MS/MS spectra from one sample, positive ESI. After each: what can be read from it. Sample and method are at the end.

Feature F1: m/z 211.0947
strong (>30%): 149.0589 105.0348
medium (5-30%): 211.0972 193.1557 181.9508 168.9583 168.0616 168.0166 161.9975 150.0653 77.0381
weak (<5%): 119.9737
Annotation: Best ion formula, uncertain: C9H16NaO4+. This scan alone may not settle the call. Retention 12.4 min.

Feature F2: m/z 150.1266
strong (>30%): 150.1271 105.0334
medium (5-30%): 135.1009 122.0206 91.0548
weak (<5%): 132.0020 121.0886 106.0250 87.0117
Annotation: Low-mass fragments fit 91.0548 C7H7+. Retention 12.7 min.

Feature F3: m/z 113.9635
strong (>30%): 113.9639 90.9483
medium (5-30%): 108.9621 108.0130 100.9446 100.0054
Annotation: Reads as inorganic or metal-containing ion. Retention 12.8 min.

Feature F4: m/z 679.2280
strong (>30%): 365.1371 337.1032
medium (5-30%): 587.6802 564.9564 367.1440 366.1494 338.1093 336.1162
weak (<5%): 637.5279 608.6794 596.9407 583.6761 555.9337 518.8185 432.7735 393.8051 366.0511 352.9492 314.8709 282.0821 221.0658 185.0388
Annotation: Ranked ion formulas (unconfirmed): C38H35N2O10+ 0.09. Retention 12.9 min.

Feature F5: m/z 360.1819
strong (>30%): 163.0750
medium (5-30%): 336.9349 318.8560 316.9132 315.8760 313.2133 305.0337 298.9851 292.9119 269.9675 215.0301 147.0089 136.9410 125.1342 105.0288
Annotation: Tentatively Di(propylene glycol) dibenzoate, CC(COCC(C)OC(=O)c1ccccc1)OC(=O)c1ccccc1 (C20H22O5, [M+NH4]+). Class: Benzene and substituted derivatives. This scan alone may not settle the call. Retention 12.9 min.
Assigned peaks: 163.0750 C10H11O2+
Candidates for C20H22O5 [M+NH4]+, with the chance of each: 0.56 Di(propylene glycol) dibenzoate, CC(COCC(C)OC(=O)c1ccccc1)OC(=O)c1ccccc1; 0.10 2-(2-benzoyloxypropoxy)propyl benzoate, CC(COC(=O)c1ccccc1)OCC(C)OC(=O)c1ccccc1; 0.05 2-(1-benzoyloxypropan-2-yloxy)propyl benzoate, CC(COC(=O)c1ccccc1)OC(C)COC(=O)c1ccccc1; 0.04 3-(3-benzoyloxypropoxy)propyl benzoate, O=C(OCCCOCCCOC(=O)c1ccccc1)c1ccccc1; 0.25 none of these

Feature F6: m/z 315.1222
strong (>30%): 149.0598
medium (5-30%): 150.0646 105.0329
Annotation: [M+H]+ of C18H18O5; probably Diethylene glycol dibenzoate, O=C(OCCOCCOC(=O)c1ccccc1)c1ccccc1 or a near isomer. Retention 12.0 min.
Assigned peaks: 149.0598 C9H9O2+; 105.0329 C7H5O+
Candidates for C18H18O5 [M+H]+, with the chance of each: 0.42 Diethylene glycol dibenzoate, O=C(OCCOCCOC(=O)c1ccccc1)c1ccccc1; 0.58 none of these

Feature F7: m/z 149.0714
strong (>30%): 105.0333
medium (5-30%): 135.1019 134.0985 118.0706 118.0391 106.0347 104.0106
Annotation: Ion formula C8H9N2O+; adduct and structure open. This scan alone may not settle the call. Retention 12.7 min.
Assigned peaks: 105.0333 C7H5O+

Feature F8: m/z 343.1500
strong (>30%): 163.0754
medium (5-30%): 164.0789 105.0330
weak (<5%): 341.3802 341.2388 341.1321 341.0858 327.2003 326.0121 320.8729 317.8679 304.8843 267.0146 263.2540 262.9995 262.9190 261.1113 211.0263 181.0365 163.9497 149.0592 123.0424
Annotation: Ranked ion formulas (unconfirmed): C15H23N2O7+ 0.17. Retention 12.4 min.

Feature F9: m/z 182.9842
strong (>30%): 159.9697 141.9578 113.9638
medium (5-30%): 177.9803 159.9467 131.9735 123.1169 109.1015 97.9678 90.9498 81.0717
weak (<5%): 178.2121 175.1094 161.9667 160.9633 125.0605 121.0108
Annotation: Reads as inorganic or metal-containing ion. Retention 12.9 min.

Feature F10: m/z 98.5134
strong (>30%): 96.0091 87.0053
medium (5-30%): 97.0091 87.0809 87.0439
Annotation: Not annotated. Retention 11.8 min.

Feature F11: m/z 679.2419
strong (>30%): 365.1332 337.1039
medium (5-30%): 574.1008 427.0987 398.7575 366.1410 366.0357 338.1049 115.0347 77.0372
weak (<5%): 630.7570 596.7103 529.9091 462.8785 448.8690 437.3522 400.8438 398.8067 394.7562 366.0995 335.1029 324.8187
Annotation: Best ion formula, uncertain: C35H35N8O5S+. This scan alone may not settle the call. Retention 12.0 min.
Candidates for C35H34N8O5S [M+H]+, with the chance of each: 0.13 [C-]#[N+]C(=Cc1cc2c(s1)-c1ccc(N(C)CCOC(=O)NCc3ccc(COc4nc(N)nc5nc[nH]c45)cc3)cc1C2(C)C)C(=O)OC; 0.06 COC(=O)C(C#N)=Cc1cc2c(s1)-c1ccc(N(C)CCOC(=O)NCc3ccc(COc4nc(N)nc5nc[nH]c45)cc3)cc1C2(C)C; 0.81 none of these

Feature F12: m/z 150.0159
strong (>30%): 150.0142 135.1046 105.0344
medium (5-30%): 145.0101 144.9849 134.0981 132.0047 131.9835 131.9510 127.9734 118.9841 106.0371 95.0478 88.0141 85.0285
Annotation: Neutral losses: H2O to 132.0047. Low-mass fragments fit 85.0285 C4H5O2+. Retention 11.9 min.

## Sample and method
Source: Homo sapiens
Instrument: maXis
Study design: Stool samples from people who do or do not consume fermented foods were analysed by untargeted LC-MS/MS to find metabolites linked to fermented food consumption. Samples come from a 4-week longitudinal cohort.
Material: feces
Dataset: Danone fermentation study
